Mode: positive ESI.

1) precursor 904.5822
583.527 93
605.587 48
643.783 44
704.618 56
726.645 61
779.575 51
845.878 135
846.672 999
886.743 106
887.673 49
Ion formula probably C47H87NO13P+. Much of the strong signal is not assigned to this ion. Elutes at 2789 s.

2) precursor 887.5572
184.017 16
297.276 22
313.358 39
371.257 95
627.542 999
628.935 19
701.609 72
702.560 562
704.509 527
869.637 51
A weak lead: PI 38:4, C47H83O13P, [M+H]+. Confidence 0.51. Elutes at 2791 s.
Annotated peaks: m/z 371.257 C24H35O3+ | m/z 627.542 C38H76O4P+ | m/z 704.509 C42H73O6P+•

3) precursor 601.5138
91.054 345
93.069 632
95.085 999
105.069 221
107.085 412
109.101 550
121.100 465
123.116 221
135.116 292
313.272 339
Ion formula probably C39H69O4+. Elutes at 2808 s.
Annotated peaks: m/z 91.054 C7H7+ | m/z 93.069 C7H9+ | m/z 95.085 C7H11+ | m/z 105.069 C8H9+ | m/z 107.085 C8H11+ | m/z 109.101 C8H13+ | m/z 121.100 C9H13+ | m/z 123.116 C9H15+ | m/z 135.116 C10H15+ | m/z 313.272 C19H37O3+

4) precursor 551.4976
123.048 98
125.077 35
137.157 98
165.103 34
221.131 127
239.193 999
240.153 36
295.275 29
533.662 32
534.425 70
The ion is C35H67O4+. A better scan would help confirm this. Elutes at 2812 s.

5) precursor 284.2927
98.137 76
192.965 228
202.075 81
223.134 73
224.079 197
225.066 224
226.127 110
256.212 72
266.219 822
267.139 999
Ion formula probably C18H38NO+. Much of the strong signal is not assigned to this ion. Elutes at 2832 s.

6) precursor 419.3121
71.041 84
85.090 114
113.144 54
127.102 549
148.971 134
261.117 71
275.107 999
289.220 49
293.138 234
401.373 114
Ion formula probably C26H43O4+. A better scan would help confirm this. Much of the strong signal is not assigned to this ion. Elutes at 2834 s.

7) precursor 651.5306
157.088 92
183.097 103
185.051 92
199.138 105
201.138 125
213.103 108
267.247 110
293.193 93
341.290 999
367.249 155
The ion is C43H71O4+. A better scan would help confirm this. Much of the strong signal is not assigned to this ion. Elutes at 2837 s.

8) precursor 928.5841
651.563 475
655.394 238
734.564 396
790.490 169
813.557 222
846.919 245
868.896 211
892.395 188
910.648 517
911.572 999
Ion formula probably C49H87NO13P+. Another ion of the same compound would help confirm this. Elutes at 2837 s.

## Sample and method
Species: Mus musculus
Strain: C57BL/6J
Method: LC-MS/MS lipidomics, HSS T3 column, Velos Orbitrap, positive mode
Material: lung
Study: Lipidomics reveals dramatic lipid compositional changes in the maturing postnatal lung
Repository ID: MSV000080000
